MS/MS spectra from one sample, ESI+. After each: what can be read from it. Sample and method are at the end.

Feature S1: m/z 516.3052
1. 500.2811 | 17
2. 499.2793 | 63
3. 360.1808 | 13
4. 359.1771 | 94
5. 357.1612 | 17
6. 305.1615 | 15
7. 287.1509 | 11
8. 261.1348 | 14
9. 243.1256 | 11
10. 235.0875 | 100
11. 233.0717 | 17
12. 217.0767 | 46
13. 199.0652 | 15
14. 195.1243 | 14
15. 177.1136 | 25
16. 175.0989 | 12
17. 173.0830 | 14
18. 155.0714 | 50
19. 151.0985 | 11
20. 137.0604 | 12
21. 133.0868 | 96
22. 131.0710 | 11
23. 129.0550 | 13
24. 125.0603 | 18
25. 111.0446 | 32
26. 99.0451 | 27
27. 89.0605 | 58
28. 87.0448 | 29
Ion formula C22H46NO12+; adduct and structure open. (p = 0.95). Observed at 3.1 min.
Fragment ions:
- 87.0448 C4H7O2+
- 89.0605 C4H9O2+
- 99.0451 C5H7O2+
- 111.0446 C6H7O2+
- 125.0603 C7H9O2+
- 129.0550 C6H9O3+
- 131.0710 C6H11O3+
- 133.0868 C6H13O3+
- 137.0604 C8H9O2+
- 151.0985 C6H15O4+
- 155.0714 C8H11O3+
- 173.0830 C8H13O4+
- 177.1136 C8H17O4+
- 195.1243 C8H19O5+
- 261.1348 C12H21O6+
- 499.2793 C22H43O12+ loss of NH3

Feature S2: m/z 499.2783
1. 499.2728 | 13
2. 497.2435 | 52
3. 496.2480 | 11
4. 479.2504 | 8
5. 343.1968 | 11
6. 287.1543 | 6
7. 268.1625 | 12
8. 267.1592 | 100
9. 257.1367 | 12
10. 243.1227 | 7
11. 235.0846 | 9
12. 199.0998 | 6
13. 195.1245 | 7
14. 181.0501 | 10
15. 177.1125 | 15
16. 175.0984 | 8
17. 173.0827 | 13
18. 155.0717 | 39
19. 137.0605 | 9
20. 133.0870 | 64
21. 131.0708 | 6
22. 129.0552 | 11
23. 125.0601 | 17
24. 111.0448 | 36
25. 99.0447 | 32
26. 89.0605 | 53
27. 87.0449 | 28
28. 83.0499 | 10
Best ion formula, uncertain: C22H43O12+. Another ion of the same compound would help confirm this. (p = 0.74). Observed at 3.1 min.
Fragment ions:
- 83.0499 C5H7O+
- 87.0449 C4H7O2+
- 89.0605 C4H9O2+
- 99.0447 C5H7O2+
- 111.0448 C6H7O2+
- 125.0601 C7H9O2+
- 129.0552 C6H9O3+
- 131.0708 C6H11O3+
- 133.0870 C6H13O3+
- 137.0605 C8H9O2+
- 155.0717 C8H11O3+
- 173.0827 C8H13O4+
- 175.0984 C8H15O4+
- 177.1125 C8H17O4+
- 181.0501 C9H9O4+
- 195.1245 C8H19O5+
- 243.1227 C12H19O5+
- 257.1367 C13H21O5+
- 267.1592 C15H23O4+
- 343.1968 C14H31O9+
- 499.2728 precursor

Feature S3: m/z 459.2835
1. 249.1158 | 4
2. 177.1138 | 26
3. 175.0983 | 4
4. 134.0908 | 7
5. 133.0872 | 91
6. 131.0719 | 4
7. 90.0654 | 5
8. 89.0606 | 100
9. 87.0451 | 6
[M+H]+ of C20H42O11, probably decaethylene glycol, OCCOCCOCCOCCOCCOCCOCCOCCOCCOCCO. Likely class: Organooxygen compounds. (p = 0.86). Observed at 3.1 min.
Candidates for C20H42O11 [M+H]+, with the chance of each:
- 86% decaethylene glycol, OCCOCCOCCOCCOCCOCCOCCOCCOCCOCCO
- 14% not listed
Fragment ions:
- 87.0451 C4H7O2+
- 89.0606 C4H9O2+ (piece *CCOCCO)
- 131.0719 C6H11O3+
- 133.0872 C6H13O3+ (piece *CCOCCOCCO)
- 177.1138 C8H17O4+ (piece *CCOCCOCCOCCO)

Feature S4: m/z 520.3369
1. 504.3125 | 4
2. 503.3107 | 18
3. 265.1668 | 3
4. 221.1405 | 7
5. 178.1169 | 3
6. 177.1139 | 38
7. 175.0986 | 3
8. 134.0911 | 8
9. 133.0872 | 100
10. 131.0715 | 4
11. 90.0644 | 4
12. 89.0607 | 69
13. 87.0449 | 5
[M+NH4]+ of C22H46O12, probably undecaethylene glycol, OCCOCCOCCOCCOCCOCCOCCOCCOCCOCCOCCO. Likely class: Organooxygen compounds. (p = 0.85). Observed at 3.2 min.
Candidates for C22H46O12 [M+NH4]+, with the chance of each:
- 85% undecaethylene glycol, OCCOCCOCCOCCOCCOCCOCCOCCOCCOCCOCCO
- 15% not listed
Fragment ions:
- 87.0449 C4H7O2+
- 89.0607 C4H9O2+ (piece *CCOCCO)
- 133.0872 C6H13O3+ (piece *CCOCCOCCO)
- 177.1139 C8H17O4+ (piece *CCOCCOCCOCCO)
- 221.1405 C10H21O5+ (piece *CCOCCOCCOCCOCCO)
- 503.3107 C22H47O12+ loss of NH3

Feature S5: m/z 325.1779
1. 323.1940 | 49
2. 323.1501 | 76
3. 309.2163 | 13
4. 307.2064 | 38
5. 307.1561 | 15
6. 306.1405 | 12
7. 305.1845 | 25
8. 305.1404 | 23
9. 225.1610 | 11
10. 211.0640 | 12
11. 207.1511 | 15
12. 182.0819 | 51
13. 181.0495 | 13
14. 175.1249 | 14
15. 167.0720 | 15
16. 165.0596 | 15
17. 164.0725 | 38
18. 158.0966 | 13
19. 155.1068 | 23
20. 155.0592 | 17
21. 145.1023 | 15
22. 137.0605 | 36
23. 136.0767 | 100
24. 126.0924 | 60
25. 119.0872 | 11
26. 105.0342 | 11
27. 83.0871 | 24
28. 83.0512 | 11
Best ion formula, uncertain: C16H25N2O5+. The call may need more than this one scan. (p = 0.70). Observed at 3.2 min.
Fragment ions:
- 83.0512 C5H7O+
- 83.0871 C6H11+
- 105.0342 C7H5O+
- 119.0872 C9H11+
- 126.0924 C7H12NO+
- 136.0767 C8H10NO+
- 137.0605 C8H9O2+
- 145.1023 C11H13+
- 155.0592 C10H7N2+
- 155.1068 C9H15O2+
- 158.0966 C11H12N+
- 164.0725 C9H10NO2+
- 167.0720 C9H11O3+
- 175.1249 C11H15N2+
- 181.0495 C9H9O4+
- 182.0819 C9H12NO3+
- 207.1511 C12H19N2O+
- 225.1610 C12H21N2O2+

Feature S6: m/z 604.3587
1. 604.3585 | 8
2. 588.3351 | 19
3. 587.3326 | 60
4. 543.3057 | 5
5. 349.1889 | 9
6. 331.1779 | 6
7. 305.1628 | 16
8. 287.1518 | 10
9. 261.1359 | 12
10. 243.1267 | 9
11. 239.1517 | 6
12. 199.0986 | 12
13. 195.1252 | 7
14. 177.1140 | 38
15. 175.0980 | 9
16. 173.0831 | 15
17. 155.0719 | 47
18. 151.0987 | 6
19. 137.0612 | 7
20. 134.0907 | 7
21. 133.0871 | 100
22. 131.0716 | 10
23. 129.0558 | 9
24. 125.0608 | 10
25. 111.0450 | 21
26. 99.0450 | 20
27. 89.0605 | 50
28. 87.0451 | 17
C26H54NO14+; most likely C26H50O14 as [M+NH4]+. No structure assigned. A better scan would help confirm this. (p = 0.84). Observed at 3.3 min.
Fragment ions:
- 87.0451 C4H7O2+
- 89.0605 C4H9O2+
- 99.0450 C5H7O2+
- 111.0450 C6H7O2+
- 125.0608 C7H9O2+
- 129.0558 C6H9O3+
- 131.0716 C6H11O3+
- 133.0871 C6H13O3+
- 137.0612 C8H9O2+
- 155.0719 C8H11O3+
- 175.0980 C8H15O4+
- 177.1140 C8H17O4+
- 199.0986 C10H15O4+
- 261.1359 C12H21O6+
- 331.1779 C16H27O7+
- 543.3057 C24H47O13+ loss of C2H7NO
- 587.3326 C26H51O14+ loss of NH3
- 604.3585 precursor

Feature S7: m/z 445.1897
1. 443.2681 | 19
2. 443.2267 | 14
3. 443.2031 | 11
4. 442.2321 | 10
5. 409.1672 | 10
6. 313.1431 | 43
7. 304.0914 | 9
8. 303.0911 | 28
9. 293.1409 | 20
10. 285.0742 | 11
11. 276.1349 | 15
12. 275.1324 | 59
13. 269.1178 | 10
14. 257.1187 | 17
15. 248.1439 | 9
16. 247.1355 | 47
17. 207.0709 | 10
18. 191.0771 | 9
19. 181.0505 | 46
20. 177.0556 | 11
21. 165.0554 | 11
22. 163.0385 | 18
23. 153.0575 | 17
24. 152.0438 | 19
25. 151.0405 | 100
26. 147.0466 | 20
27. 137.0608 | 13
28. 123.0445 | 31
Best ion formula, uncertain: C24H29O8+. A better scan would help confirm this. (p = 0.88). Observed at 3.3 min.
Fragment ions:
- 123.0445 C7H7O2+
- 137.0608 C8H9O2+
- 151.0405 C8H7O3+
- 163.0385 C9H7O3+
- 165.0554 C9H9O3+
- 177.0556 C10H9O3+
- 181.0505 C9H9O4+
- 247.1355 C15H19O3+
- 257.1187 C16H17O3+
- 269.1178 C17H17O3+
- 285.0742 C16H13O5+
- 293.1409 C16H21O5+
- 313.1431 C19H21O4+
- 409.1672 C24H25O6+ loss of 2 H2O

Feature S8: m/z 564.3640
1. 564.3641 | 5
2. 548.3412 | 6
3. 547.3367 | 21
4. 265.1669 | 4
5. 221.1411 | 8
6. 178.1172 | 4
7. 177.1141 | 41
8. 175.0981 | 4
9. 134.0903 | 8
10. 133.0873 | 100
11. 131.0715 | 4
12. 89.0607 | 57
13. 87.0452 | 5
[M+NH4]+ of C24H50O13; best candidate, uncertain: dodecaethylene glycol, OCCOCCOCCOCCOCCOCCOCCOCCOCCOCCOCCOCCO. A better scan would help confirm this. (p = 0.60). Observed at 3.3 min.
Candidates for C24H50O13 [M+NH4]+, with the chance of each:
- 60% dodecaethylene glycol, OCCOCCOCCOCCOCCOCCOCCOCCOCCOCCOCCOCCO
- 6% COC(COCCOCCOCCOCCOCCOCCOCCOCCOCCOCCO)OC
- 3% OCCOCCOCCOCCOCCOCCCCOCCOCCOCCOCCOCCOO
- 31% not listed
Fragment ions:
- 87.0452 C4H7O2+
- 89.0607 C4H9O2+
- 131.0715 C6H11O3+
- 133.0873 C6H13O3+
- 175.0981 C8H15O4+
- 177.1141 C8H17O4+
- 547.3367 C24H51O13+ loss of NH3
- 564.3641 precursor

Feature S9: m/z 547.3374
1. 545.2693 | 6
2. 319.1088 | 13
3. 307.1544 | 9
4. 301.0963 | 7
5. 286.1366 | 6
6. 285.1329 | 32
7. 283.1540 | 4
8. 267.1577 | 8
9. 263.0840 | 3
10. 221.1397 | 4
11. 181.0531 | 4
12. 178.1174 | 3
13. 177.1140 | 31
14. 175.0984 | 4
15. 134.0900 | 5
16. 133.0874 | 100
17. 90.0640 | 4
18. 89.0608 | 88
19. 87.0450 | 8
Tentatively dodecaethylene glycol, OCCOCCOCCOCCOCCOCCOCCOCCOCCOCCOCCOCCO or a related isomer (C24H50O13, [M+H]+). A better scan would help confirm this. (p = 0.53). Observed at 3.3 min.
Candidates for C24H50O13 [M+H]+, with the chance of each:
- 42% dodecaethylene glycol, OCCOCCOCCOCCOCCOCCOCCOCCOCCOCCOCCOCCO
- 58% not listed
Fragment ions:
- 87.0450 C4H7O2+
- 89.0608 C4H9O2+
- 133.0874 C6H13O3+
- 177.1140 C8H17O4+
- 267.1577 C15H23O4+
- 285.1329 C14H21O6+

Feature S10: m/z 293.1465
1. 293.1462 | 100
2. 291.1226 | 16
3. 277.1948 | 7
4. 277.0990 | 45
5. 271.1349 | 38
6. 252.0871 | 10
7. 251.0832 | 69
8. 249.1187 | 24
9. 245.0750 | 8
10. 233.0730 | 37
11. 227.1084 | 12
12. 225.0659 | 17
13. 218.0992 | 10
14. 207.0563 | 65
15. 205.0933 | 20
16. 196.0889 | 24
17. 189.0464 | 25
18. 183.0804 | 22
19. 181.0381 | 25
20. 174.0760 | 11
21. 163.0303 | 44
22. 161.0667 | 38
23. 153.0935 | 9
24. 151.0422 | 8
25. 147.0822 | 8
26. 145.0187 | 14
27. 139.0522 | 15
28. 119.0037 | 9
Best ion formula, uncertain: C13H22N2NaO4+. A better scan would help confirm this. Much of the strong signal is not assigned to this ion. Observed at 3.3 min.

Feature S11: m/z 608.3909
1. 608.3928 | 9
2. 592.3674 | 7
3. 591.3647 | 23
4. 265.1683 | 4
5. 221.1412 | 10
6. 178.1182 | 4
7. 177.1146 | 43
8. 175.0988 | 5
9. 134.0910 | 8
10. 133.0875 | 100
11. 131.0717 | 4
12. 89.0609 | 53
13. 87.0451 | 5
Best ion formula, uncertain: C26H58NO14+. A better scan would help confirm this. (p = 0.82). Observed at 3.4 min.
Fragment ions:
- 87.0451 C4H7O2+
- 89.0609 C4H9O2+
- 131.0717 C6H11O3+
- 133.0875 C6H13O3+
- 591.3647 C26H55O14+ loss of NH3
- 608.3928 precursor

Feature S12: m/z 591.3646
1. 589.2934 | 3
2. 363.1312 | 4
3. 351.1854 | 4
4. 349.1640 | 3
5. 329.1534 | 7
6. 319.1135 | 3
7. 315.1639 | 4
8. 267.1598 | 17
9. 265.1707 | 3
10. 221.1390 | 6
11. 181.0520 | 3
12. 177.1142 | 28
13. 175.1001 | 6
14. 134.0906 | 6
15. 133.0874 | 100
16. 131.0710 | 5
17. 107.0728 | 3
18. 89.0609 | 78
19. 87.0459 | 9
[M+H]+ of C26H54O14, probably HO-PEG13-OH, OCCOCCOCCOCCOCCOCCOCCOCCOCCOCCOCCOCCOCCO. A better scan would help confirm this. (p = 0.72). Observed at 3.4 min.
Candidates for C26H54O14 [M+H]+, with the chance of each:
- 72% HO-PEG13-OH, OCCOCCOCCOCCOCCOCCOCCOCCOCCOCCOCCOCCOCCO
- 28% not listed
Fragment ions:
- 87.0459 C4H7O2+
- 89.0609 C4H9O2+ (piece *CCOCCO)
- 131.0710 C6H11O3+
- 133.0874 C6H13O3+ (piece *CCOCCOCCO)
- 177.1142 C8H17O4+ (piece *CCOCCOCCOCCO)
- 221.1390 C10H21O5+ (piece *CCOCCOCCOCCOCCO)
- 267.1598 C15H23O4+

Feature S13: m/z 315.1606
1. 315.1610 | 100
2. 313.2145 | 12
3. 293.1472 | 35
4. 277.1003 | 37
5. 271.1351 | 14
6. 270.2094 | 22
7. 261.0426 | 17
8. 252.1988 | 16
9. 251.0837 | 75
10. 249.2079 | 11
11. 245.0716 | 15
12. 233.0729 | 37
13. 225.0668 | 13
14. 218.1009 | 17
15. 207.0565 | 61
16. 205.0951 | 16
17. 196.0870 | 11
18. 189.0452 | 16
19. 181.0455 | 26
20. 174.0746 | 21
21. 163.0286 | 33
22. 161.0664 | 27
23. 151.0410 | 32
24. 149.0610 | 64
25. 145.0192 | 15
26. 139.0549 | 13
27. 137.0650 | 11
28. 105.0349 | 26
Best ion formula, uncertain: C19H23O4+. A better scan would help confirm this. Much of the strong signal is not assigned to this ion. Observed at 3.4 min.

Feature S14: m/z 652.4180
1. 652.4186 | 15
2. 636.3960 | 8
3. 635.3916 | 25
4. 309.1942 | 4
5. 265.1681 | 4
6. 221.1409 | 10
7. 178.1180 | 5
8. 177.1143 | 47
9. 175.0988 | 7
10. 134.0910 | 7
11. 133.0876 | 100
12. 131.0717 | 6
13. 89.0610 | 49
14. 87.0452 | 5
[M+NH4]+ of C28H58O15, probably HO-PEG14-OH, OCCOCCOCCOCCOCCOCCOCCOCCOCCOCCOCCOCCOCCOCCO. Likely class: Organooxygen compounds. (p = 0.86). Observed at 3.4 min.
Candidates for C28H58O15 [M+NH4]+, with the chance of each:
- 86% HO-PEG14-OH, OCCOCCOCCOCCOCCOCCOCCOCCOCCOCCOCCOCCOCCOCCO
- 14% not listed
Fragment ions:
- 87.0452 C4H7O2+
- 89.0610 C4H9O2+ (piece *CCOCCO)
- 131.0717 C6H11O3+
- 133.0876 C6H13O3+ (piece *CCOCCOCCO)
- 177.1143 C8H17O4+ (piece *CCOCCOCCOCCO)
- 635.3916 C28H59O15+ loss of NH3
- 652.4186 precursor

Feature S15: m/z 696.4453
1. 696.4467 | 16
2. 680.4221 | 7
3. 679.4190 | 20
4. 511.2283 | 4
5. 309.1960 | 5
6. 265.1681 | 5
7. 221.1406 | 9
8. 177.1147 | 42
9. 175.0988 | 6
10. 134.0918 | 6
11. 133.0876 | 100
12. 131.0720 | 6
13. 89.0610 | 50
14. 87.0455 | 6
Best ion formula, uncertain: C30H66NO16+. A better scan would help confirm this. (p = 0.63). Observed at 3.5 min.
Fragment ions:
- 87.0455 C4H7O2+
- 89.0610 C4H9O2+
- 131.0720 C6H11O3+
- 133.0876 C6H13O3+
- 221.1406 C10H21O5+
- 679.4190 C30H63O16+ loss of NH3
- 696.4467 precursor

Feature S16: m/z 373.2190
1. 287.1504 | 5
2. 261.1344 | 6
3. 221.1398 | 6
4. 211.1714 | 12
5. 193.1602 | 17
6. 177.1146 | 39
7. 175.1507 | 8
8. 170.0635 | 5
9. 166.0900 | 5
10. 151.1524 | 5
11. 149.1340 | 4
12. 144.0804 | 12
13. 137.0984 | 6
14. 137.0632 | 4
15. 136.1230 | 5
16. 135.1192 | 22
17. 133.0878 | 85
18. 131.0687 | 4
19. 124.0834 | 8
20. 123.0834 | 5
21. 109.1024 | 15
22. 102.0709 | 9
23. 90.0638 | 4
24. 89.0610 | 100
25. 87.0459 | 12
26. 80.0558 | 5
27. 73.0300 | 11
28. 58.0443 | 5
C19H33O7+; most likely C19H32O7 as [M+H]+. No structure assigned. A better scan would help confirm this. (p = 0.77). Observed at 3.6 min.
Fragment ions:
- 73.0300 C3H5O2+
- 87.0459 C4H7O2+
- 89.0610 C4H9O2+
- 109.1024 C8H13+
- 131.0687 C6H11O3+
- 133.0878 C6H13O3+
- 193.1602 C13H21O+
- 211.1714 C13H23O2+
- 221.1398 C10H21O5+
- 261.1344 C12H21O6+
- 287.1504 C14H23O6+ loss of C5H10O

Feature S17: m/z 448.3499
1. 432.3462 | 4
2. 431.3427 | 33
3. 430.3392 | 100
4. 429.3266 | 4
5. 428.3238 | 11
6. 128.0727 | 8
Best ion formula, uncertain: C26H46N3O3+. A better scan would help confirm this. (p = 0.71). Observed at 4.0 min.
Fragment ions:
- 128.0727 C6H10NO2+
- 430.3392 C26H44N3O2+ loss of H2O

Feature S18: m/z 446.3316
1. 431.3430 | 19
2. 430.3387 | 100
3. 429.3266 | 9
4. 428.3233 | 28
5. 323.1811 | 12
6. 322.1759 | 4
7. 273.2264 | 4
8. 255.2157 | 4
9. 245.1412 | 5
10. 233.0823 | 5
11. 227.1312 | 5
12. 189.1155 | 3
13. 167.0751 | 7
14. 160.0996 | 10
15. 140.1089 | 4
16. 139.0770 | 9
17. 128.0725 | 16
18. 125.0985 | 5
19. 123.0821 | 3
Best ion formula, uncertain: C27H44NO4+. A better scan would help confirm this. Much of the strong signal is not assigned to this ion. Observed at 4.3 min.

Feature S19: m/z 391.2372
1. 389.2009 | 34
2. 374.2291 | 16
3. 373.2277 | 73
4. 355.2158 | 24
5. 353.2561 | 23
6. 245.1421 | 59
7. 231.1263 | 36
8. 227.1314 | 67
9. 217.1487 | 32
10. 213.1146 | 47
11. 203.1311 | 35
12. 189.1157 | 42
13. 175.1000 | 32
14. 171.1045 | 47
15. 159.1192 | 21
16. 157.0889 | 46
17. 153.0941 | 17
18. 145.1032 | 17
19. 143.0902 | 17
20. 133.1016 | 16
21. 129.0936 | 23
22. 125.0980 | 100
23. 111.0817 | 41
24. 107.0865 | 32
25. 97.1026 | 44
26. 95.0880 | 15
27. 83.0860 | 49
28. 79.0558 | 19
Best ion formula, uncertain: C19H35O8+. A better scan would help confirm this. Observed at 4.4 min.

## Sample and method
Organism or sample type: Homo sapiens
Instrument: impact
Material: Stool
Method: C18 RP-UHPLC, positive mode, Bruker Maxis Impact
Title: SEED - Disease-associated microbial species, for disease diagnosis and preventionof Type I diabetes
